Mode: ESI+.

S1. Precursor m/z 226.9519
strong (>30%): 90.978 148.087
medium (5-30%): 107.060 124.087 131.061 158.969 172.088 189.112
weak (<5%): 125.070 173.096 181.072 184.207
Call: Likely inorganic or metal-containing ion. This scan alone may not settle the call. Estimated probability 0.78. tR 730 s.

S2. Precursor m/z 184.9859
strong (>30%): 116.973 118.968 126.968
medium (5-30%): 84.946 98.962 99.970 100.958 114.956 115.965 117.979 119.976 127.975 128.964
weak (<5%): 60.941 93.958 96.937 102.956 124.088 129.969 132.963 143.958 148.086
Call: Likely inorganic or metal-containing ion. Estimated probability 0.80. tR 734 s.

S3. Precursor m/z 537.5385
strong (>30%): 282.280 [C18H36NO+]
medium (5-30%): 281.296 [C18H37N2+] 283.283 299.310 336.798 363.789 371.165 381.800 408.784 426.801 453.782
weak (<5%): 190.901 319.797 397.799 471.794 489.806 535.330
Call: Tentatively N-[2-(hexadecanoylamino)ethyl]hexadecanamide, CCCCCCCCCCCCCCCC(=O)NCCNC(=O)CCCCCCCCCCCCCCC or a related isomer (C34H68N2O2, [M+H]+). This scan alone may not settle the call. Estimated probability 0.55. tR 663 s.
Chance of each structure for C34H68N2O2 [M+H]+: N-[2-(hexadecanoylamino)ethyl]hexadecanamide, CCCCCCCCCCCCCCCC(=O)NCCNC(=O)CCCCCCCCCCCCCCC 0.55 | not listed 0.45

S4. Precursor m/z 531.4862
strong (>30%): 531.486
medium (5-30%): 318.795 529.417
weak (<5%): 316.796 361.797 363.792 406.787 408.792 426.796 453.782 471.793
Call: Ion formula C32H64N2NaO2+; adduct and structure open. Another ion of the same compound would help confirm this. tR 643 s.

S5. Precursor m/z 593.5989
strong (>30%): 310.311 [C20H40NO+] 327.339 [C20H43N2O+]
medium (5-30%): 309.324 311.314 328.340 593.601 [precursor]
weak (<5%): 80.949 90.978 107.965 208.890 216.925 282.276 312.314
Call: Tentative composition C38H77N2O2+. The call may need more than this one scan. Estimated probability 0.81. tR 722 s.
Chance of each structure for C38H76N2O2 [M+H]+: CCCCCCCCCCCCCCCCCC(=O)NCCNC(=O)CCCCCCCCCCCCCCCCC 0.52 | N-(2-aminoethyl)-N-octadecanoyloctadecanamide, CCCCCCCCCCCCCCCCCC(=O)N(CCN)C(=O)CCCCCCCCCCCCCCCCC 0.03 | not listed 0.45

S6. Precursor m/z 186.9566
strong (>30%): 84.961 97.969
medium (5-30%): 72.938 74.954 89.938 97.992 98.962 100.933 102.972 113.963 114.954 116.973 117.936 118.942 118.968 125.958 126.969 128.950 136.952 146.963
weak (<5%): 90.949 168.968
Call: Likely inorganic or metal-containing ion. Estimated probability 0.80. tR 746 s.

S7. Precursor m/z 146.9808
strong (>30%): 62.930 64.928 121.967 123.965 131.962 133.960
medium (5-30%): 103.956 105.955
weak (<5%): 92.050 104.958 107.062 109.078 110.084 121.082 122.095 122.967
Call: Likely inorganic or metal-containing ion. Estimated probability 0.80. tR 728 s.

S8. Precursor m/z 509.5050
strong (>30%): 254.248 [C16H32NO+] 282.280 [C18H36NO+]
medium (5-30%): 226.218 [C14H28NO+] 253.265 [C16H33N2+] 255.252 271.276 [C16H35N2O+] 281.297 [C18H37N2+] 283.283 299.307 [C18H39N2O+] 310.311 [C20H40NO+] 311.316
weak (<5%): 64.977 225.231 227.220 256.259 272.279 284.288 300.305 309.329 327.336 507.332 509.504 [precursor]
Call: Tentatively N-[2-(tetradecanoylamino)ethyl]hexadecanamide, CCCCCCCCCCCCCCCC(=O)NCCNC(=O)CCCCCCCCCCCCC or a related isomer (C32H64N2O2, [M+H]+). Likely class: Fatty Acyls. Estimated probability 0.50. tR 643 s.
Chance of each structure for C32H64N2O2 [M+H]+: N-[2-(tetradecanoylamino)ethyl]hexadecanamide, CCCCCCCCCCCCCCCC(=O)NCCNC(=O)CCCCCCCCCCCCC 0.50 | not listed 0.50

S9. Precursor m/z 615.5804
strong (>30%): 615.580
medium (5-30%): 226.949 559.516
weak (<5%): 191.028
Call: Likely inorganic or metal-containing ion. This scan alone may not settle the call. Estimated probability 0.78. tR 716 s.

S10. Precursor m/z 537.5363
strong (>30%): 282.280 [C18H36NO+]
medium (5-30%): 281.296 [C18H37N2+] 283.283 299.306 [C18H39N2O+]
weak (<5%): 284.288 300.309 318.792 537.535 [precursor]
Call: Tentatively N-[2-(hexadecanoylamino)ethyl]hexadecanamide, CCCCCCCCCCCCCCCC(=O)NCCNC(=O)CCCCCCCCCCCCCCC or a related isomer (C34H68N2O2, [M+H]+). Likely class: Fatty Acyls. Estimated probability 0.68. tR 691 s.
Chance of each structure for C34H68N2O2 [M+H]+: N-[2-(hexadecanoylamino)ethyl]hexadecanamide, CCCCCCCCCCCCCCCC(=O)NCCNC(=O)CCCCCCCCCCCCCCC 0.68 | not listed 0.32

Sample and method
Sample origin: Acinonyx jubatus
MS platform: maXis
Material: feces
Treatment: diet transition phase 1
Method: C18 UHPLC, maXis Q-TOF, positive mode
Extract: 50% methanol
Data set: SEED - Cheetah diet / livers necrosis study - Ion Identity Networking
Tags: cheetah, liver, diet, food, fecal
MassIVE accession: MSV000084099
